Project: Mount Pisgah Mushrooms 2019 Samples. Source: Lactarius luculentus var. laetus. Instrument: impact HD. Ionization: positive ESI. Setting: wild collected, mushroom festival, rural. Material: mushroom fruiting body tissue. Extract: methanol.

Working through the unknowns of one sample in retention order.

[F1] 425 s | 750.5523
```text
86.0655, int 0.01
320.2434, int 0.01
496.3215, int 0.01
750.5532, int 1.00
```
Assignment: Tentative composition C41H77NNaO9+. This scan alone may not settle the call.

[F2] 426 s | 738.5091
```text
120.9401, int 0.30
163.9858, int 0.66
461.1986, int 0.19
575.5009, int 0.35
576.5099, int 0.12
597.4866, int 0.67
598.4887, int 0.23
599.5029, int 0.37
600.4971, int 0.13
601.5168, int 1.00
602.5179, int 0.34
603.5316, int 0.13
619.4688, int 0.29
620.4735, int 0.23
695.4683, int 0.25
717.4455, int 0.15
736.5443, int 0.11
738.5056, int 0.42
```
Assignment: A weak lead: PE 34:2, C39H74NO8P, [M+Na]+. This ion alone may not settle the call. (p = 0.66).
Peaks:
- 599.5029 C37H68NaO4+ (C2H6NO4P lost)
- 601.5168 C37H70NaO4+ (C2H4NO4P lost)
- 603.5316 C37H72NaO4+ (C2H2NO4P lost)
- 738.5056 C39H74NNaO8P+ precursor

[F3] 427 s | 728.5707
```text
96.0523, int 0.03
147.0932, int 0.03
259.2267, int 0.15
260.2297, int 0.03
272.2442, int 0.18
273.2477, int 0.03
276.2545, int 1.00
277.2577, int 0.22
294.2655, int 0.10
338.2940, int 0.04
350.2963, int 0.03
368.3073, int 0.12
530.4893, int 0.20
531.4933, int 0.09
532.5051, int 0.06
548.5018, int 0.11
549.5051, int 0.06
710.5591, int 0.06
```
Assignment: A weak lead: HexCer 35:2;O3, C41H77NO9, [M+H]+. This scan alone may not settle the call. (p = 0.70).
Peaks:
- 259.2267 C15H31O3+
- 276.2545 C15H34NO3+
- 368.3073 C26H40O+•
- 548.5018 C35H66NO3+ (C6H12O6 lost)
- 549.5051 C39H65O+ (C2H13NO8 lost)
- 710.5591 C41H76NO8+ (H2O lost)

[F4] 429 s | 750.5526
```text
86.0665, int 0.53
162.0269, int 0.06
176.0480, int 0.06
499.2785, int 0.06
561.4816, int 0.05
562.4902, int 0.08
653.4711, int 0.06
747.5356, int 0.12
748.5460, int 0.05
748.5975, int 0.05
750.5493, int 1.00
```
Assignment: Tentative composition C43H76NO9+. This scan alone may not settle the call.

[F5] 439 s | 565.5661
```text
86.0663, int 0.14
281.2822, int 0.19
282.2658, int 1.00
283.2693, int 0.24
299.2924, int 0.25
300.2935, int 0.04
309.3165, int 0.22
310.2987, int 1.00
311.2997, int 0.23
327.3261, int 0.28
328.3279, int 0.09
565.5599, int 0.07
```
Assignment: Candidate ion formulas, none certain: C36H73N2O2+ (score 0.11, explains 45%).

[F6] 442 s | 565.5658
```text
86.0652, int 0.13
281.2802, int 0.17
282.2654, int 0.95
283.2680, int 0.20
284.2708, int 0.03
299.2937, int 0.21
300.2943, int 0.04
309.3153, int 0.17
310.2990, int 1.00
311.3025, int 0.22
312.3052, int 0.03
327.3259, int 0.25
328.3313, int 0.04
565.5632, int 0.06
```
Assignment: Candidate ion formulas, none certain: C36H73N2O2+ (score 0.18, explains 56%).

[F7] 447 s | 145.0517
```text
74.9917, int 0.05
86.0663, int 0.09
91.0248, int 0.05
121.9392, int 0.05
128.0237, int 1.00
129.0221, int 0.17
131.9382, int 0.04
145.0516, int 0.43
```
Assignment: Mass differences fit NH3 to 128.0237. Candidate ion formulas, none certain: C7H5N4+ (score 0.90, explains 39%).

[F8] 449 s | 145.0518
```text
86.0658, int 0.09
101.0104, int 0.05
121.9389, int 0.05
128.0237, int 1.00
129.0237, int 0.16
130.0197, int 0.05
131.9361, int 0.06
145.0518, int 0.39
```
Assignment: Candidate ion formulas, none certain: C7H5N4+ (score 0.85, explains 38%).

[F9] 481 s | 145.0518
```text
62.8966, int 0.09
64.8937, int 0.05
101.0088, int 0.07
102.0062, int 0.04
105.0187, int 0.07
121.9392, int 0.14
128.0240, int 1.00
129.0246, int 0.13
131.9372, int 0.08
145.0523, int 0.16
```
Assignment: Mass differences fit NH3 to 128.0240. Candidate ion formulas, none certain: C7H5N4+ (score 0.91, explains 39%).

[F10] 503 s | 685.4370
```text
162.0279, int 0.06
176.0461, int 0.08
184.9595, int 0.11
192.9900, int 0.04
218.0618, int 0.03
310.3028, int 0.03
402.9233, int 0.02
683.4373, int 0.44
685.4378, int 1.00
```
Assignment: Tentative composition C42H63NaO4P+. This ion alone may not settle the call.

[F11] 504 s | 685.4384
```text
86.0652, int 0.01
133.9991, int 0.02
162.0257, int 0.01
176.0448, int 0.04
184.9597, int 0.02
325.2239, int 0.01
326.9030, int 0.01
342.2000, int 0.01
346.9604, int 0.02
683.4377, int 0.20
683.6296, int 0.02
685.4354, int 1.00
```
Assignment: Tentative composition C42H63NaO4P+. This ion alone may not settle the call.

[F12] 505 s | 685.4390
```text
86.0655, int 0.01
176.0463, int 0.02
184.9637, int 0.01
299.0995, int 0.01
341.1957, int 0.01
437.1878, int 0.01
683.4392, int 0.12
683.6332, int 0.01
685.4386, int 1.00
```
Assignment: Tentative composition C42H63NaO4P+. This ion alone may not settle the call.

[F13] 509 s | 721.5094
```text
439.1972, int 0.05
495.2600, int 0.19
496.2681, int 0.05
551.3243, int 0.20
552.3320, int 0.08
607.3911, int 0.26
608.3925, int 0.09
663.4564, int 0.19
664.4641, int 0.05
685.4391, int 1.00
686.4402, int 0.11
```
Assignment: Tentative composition C44H70N2O4P+. This ion alone may not settle the call. Some main peaks are unassigned, so the spectrum may be mixed.

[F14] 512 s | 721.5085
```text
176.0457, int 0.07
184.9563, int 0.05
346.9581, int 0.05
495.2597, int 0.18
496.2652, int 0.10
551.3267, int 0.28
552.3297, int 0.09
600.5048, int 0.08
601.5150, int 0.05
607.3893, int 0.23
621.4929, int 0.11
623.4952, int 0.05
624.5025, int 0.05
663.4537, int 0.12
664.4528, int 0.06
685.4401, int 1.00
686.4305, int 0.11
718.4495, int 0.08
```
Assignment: Tentative composition C44H70N2O4P+. This ion alone may not settle the call. Some main peaks are unassigned, so the spectrum may be mixed.

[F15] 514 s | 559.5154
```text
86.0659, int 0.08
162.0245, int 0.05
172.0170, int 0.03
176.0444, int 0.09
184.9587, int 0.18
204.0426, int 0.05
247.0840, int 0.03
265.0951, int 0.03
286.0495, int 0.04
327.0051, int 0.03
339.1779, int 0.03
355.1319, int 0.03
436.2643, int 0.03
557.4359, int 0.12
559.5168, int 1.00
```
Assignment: Likely inorganic or metal-containing ion. This scan alone may not settle the call. (p = 0.78)

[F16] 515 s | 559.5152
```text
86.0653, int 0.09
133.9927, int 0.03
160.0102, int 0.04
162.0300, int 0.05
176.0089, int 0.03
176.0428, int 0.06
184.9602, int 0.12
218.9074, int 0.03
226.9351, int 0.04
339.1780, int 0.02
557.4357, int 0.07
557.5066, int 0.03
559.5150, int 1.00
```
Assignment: Likely inorganic or metal-containing ion. This scan alone may not settle the call. (p = 0.78)

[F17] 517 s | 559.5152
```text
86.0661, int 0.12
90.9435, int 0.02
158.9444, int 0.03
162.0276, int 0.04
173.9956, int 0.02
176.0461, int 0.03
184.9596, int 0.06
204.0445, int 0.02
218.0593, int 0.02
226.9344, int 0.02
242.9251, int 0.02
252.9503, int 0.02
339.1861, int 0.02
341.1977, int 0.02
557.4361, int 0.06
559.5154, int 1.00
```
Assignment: Likely inorganic or metal-containing ion. This scan alone may not settle the call. (p = 0.77)

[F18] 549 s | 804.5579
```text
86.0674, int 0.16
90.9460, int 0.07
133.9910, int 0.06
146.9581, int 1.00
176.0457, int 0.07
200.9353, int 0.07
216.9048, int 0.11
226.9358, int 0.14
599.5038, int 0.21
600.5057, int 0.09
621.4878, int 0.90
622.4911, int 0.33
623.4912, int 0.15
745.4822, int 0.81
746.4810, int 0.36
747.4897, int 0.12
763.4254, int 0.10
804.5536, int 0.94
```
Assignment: Tentative composition C44H80NNaO8P+. This scan alone may not settle the call.

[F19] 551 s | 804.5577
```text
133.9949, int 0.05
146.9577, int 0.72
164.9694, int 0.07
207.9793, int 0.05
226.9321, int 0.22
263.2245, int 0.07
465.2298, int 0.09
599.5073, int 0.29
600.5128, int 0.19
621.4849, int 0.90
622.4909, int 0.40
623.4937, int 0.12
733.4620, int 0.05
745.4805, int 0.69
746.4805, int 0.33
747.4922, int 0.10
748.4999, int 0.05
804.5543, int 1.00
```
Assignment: A weak lead: PC 36:4, C44H80NO8P, [M+Na]+. This scan alone may not settle the call. (p = 0.53).
Peaks:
- 599.5073 C42H65NO+•
- 745.4805 C41H71NaO8P+ (C3H9N lost)
- 747.4922 C41H73NaO8P+ (C3H7N lost)
- 804.5543 C44H80NNaO8P+ precursor

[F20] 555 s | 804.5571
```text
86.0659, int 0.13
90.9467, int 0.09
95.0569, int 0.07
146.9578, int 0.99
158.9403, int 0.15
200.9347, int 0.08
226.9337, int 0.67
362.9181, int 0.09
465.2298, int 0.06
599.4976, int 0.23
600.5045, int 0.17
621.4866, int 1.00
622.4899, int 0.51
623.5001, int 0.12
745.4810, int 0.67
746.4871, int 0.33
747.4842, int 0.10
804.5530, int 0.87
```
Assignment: A weak lead: PC 36:4, C44H80NO8P, [M+Na]+. This scan alone may not settle the call. (p = 0.58).
Peaks:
- 745.4810 C41H71NaO8P+ (C3H9N lost)
- 804.5530 C44H80NNaO8P+ precursor

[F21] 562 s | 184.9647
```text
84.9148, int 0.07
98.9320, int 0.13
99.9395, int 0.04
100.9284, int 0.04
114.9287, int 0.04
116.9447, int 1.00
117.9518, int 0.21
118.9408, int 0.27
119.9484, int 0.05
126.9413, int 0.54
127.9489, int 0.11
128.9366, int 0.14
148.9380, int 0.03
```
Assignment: Likely inorganic or metal-containing ion. (p = 0.80)
